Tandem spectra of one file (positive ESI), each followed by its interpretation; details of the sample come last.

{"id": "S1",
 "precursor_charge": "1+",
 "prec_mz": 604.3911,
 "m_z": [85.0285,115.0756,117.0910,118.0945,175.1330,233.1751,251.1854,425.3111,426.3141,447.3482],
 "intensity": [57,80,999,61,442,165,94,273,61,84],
 "label": ["C4H5O2+","C6H11O2+","C6H13O2+","","C9H19O3+","C12H25O4+","C12H27O5+","C21H45O8+","",""]}
Annotation: C27H58NO13+; most likely C27H54O13 as [M+NH4]+. No structure assigned. Observed at 3.1 min.
Possible structures for C27H54O13 [M+NH4]+ (probability): 14% CC(O)COC(C)COC(C)COC(C)COC(C)COC(C)COC(C)COC1OC(CO)C(O)C(O)C1O (in silico); 4% CC(CO)OCC(C)OCC(C)OCC(C)OCC(C)OCC(C)OCC(C)OC1OC(CO)C(O)C(O)C1O (in silico); 82% other

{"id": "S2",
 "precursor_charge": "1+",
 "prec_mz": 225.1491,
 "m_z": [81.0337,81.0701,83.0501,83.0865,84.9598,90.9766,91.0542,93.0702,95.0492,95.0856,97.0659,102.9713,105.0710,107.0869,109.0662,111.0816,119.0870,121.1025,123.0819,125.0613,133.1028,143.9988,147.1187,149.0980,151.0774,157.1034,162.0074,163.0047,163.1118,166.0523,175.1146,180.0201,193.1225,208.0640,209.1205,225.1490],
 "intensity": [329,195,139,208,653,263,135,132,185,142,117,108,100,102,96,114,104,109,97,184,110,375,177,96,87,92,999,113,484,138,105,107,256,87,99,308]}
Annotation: Tentative composition C13H21O3+. A better scan would help confirm this. Much of the strong signal is not assigned to this ion. Observed at 3.1 min.

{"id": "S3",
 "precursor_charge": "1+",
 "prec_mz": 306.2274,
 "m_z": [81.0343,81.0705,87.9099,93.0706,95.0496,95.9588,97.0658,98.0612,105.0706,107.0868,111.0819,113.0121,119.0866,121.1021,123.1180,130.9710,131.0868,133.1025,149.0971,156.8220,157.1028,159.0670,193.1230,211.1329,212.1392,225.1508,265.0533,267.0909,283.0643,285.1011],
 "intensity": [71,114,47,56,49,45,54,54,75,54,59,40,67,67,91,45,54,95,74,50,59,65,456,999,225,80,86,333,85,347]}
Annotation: By mass alone: 105.0706 C8H9+, 93.0706 C7H9+, 81.0705 C6H9+. Observed at 3.1 min.

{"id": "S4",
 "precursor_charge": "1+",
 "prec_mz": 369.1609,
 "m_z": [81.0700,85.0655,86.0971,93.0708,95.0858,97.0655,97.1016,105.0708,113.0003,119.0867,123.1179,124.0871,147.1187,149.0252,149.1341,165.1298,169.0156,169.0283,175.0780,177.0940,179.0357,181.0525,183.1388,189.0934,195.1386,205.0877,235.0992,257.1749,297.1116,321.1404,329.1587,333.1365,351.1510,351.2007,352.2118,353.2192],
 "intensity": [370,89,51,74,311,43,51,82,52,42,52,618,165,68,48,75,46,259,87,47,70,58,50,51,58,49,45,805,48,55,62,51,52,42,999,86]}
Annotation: By mass alone: 124.0871 C6H10N3+, 97.1016 C7H13+, 95.0858 C7H11+, 86.0971 C5H12N+, 85.0655 C5H9O+, 81.0700 C6H9+. Observed at 3.1 min.

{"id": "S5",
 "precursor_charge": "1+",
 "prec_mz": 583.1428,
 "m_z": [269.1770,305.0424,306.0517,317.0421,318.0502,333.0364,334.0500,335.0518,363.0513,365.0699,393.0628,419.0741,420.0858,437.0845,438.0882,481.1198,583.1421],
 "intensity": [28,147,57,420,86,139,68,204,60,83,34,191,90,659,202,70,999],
 "label": ["","C16H10NaO5+","","C17H10NaO5+","C17H11NaO5+•","C17H10NaO6+","","C17H12NaO6+","C20H11O7+","C11H18NaO12+","C12H18NaO13+","C21H16NaO8+","","C21H18NaO9+","","","precursor"]}
Annotation: C27H28NaO13+; most likely C27H28O13 as [M+Na]+. No structure assigned. Observed at 3.1 min.
Possible structures for C27H28O13 [M+Na]+ (probability): 28% Apimaysin, CC1OC(c2c(O)cc3oc(-c4ccc(O)cc4)cc(=O)c3c2O)C(OC2OC(C)C(O)C(O)C2O)C(O)C1=O; 6% CC1OC(c2c(O)cc(O)c3c(=O)cc(-c4ccc(O)cc4)oc23)C(OC2OC(C)C(O)C(O)C2O)C(O)C1=O (in silico); 66% other

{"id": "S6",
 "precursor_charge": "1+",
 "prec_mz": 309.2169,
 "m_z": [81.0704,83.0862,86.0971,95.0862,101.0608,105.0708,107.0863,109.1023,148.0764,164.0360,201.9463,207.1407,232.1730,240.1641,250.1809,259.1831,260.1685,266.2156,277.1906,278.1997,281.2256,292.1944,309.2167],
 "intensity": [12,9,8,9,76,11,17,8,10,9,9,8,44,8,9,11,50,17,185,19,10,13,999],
 "label": ["C6H9+","C6H11+","C5H12N+","C7H11+","C5H9O2+","C8H9+","C8H11+","","C9H10NO+","","","","","","C15H24NO2+","","","","C16H25N2O2+","C16H26N2O2+•","","","precursor"]}
Annotation: Tentative composition C17H29N2O3+. A better scan would help confirm this. Observed at 3.1 min.

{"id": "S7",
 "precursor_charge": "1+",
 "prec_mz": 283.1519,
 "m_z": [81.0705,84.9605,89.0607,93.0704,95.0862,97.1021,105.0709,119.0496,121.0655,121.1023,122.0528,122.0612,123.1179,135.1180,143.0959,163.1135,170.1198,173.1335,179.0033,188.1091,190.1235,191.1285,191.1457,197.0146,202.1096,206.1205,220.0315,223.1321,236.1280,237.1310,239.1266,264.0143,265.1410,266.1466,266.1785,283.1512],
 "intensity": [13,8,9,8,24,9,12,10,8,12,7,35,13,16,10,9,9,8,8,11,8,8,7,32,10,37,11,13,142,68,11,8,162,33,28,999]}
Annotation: Tentative composition C13H24NaO5+. A better scan would help confirm this. Observed at 3.1 min.

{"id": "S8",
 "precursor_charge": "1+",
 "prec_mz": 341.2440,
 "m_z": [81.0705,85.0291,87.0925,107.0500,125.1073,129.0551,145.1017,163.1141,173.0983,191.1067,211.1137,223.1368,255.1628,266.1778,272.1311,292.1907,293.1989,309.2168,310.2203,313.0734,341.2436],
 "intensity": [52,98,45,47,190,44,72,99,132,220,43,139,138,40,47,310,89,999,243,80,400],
 "label": ["C6H9+","C4H5O2+","C4H11N2+","C7H7O+","C7H13N2+","C6H9O3+","C11H13+","","","","","","C17H21NO+•","","","C17H26NO3+","","C17H29N2O3+","","","precursor"]}
Annotation: Tentative composition C18H33N2O4+. This spectrum alone may not be enough to confirm it. Observed at 3.1 min.

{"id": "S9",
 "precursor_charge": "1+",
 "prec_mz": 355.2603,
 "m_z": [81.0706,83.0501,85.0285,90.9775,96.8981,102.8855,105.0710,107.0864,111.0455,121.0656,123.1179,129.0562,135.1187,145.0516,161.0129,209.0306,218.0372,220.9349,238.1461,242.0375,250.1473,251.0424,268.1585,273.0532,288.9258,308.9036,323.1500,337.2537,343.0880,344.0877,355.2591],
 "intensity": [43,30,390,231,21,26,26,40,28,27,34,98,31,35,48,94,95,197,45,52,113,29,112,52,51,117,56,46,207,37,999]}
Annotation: By mass alone: 121.0656 C8H9O+, 85.0285 C4H5O2+, 81.0706 C6H9+. Observed at 3.1 min.

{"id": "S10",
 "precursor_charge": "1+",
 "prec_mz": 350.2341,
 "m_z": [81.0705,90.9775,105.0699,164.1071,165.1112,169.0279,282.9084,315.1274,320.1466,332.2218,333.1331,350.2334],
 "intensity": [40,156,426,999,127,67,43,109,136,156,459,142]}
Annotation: By mass alone: 164.1071 C10H14NO+, 105.0699 C8H9+. Observed at 3.1 min.

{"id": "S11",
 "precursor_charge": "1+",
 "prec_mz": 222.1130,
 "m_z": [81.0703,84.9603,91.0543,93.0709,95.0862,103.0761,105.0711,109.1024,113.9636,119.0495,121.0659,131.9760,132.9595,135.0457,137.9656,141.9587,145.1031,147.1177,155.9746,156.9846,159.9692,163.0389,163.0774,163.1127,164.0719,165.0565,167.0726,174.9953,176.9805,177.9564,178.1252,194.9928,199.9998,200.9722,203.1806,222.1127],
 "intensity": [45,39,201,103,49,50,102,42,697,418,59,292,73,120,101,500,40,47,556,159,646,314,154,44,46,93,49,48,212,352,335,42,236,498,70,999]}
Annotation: Composition C12H16NO3+; not identified further. A better scan would help confirm this. Much of the strong signal is not assigned to this ion. Observed at 3.1 min.

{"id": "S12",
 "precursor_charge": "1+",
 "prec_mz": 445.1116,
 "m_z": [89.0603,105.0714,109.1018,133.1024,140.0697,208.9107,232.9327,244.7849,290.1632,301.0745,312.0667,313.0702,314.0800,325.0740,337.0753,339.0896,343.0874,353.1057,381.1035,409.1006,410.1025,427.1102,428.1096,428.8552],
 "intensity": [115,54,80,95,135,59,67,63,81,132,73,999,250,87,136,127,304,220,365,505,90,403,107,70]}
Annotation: Tentative composition C22H21O10+. Possibly formed in the source. Much of the strong signal is not assigned to this ion. Observed at 3.1 min.

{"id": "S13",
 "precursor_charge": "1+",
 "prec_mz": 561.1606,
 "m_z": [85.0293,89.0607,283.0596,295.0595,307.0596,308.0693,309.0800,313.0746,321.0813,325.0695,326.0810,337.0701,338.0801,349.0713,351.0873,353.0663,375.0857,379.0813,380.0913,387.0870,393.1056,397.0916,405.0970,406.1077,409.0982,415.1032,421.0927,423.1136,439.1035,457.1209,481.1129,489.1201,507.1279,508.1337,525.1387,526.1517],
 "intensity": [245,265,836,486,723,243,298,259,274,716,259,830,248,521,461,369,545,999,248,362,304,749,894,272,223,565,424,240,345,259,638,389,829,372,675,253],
 "label": ["C4H5O2+","C4H9O2+","C16H11O5+","C17H11O5+","C18H11O5+","C18H12O5+•","","","C12H17O10+","C18H13O6+","","C19H13O6+","C19H14O6+•","C20H13O6+","C20H15O6+","C19H13O7+","","C21H15O7+","","","","C21H17O8+","","","C15H21O13+","C21H19O9+","","C16H23O13+","C23H19O9+","","C25H21O10+","C27H21O9+","C27H23O10+","","C27H25O11+",""]}
Annotation: [M+H]+ of C27H28O13; probably cassiaoccidentalin A, CC1OC(c2c(O)cc3oc(-c4ccc(O)cc4)cc(=O)c3c2O)C(OC2OC(C)C(O)C(O)C2O)C(=O)C1O or a near isomer. Observed at 3.2 min.

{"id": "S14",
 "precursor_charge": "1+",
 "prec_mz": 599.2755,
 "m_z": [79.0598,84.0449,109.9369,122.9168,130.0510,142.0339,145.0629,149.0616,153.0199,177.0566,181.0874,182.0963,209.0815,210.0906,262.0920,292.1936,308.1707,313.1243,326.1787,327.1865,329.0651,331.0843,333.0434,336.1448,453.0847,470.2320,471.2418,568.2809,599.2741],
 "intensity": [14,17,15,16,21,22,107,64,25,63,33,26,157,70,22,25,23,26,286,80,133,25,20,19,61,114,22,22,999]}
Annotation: Mass differences fit C5H7NO3 to 470.2320. By mass alone: 84.0449 C4H6NO+. Observed at 3.2 min.

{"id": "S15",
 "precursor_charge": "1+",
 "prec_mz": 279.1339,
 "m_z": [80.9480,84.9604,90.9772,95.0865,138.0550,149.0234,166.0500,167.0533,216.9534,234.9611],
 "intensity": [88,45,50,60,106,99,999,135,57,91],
 "label": ["","","","C7H11+","C7H8NO2+","C8H5O3+","C8H8NO3+","","",""]}
Annotation: Tentative composition C14H19N2O4+. This spectrum alone may not be enough to confirm it. Observed at 3.2 min.

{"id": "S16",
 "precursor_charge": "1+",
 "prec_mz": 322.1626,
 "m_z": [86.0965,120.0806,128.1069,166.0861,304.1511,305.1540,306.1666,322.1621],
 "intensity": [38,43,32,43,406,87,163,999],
 "label": ["C5H12N+","C8H10N+","C7H14NO+","C9H12NO2+","C15H23NNaO4+","","","precursor"]}
Annotation: Tentative composition C15H25NNaO5+. Observed at 3.2 min.

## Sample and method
Organism: Zea mays with Bacillus subtilis
Mass spectrometer: Q-Exactive
Study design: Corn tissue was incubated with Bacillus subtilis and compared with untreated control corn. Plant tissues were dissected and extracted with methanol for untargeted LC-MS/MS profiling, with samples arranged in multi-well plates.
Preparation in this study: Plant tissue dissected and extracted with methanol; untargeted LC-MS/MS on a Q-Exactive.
Treatment: Bacillus subtilis inoculation
Material: corn plant tissue
Extract: methanol
Study: Corn-Bacillus Interaction V
Tags: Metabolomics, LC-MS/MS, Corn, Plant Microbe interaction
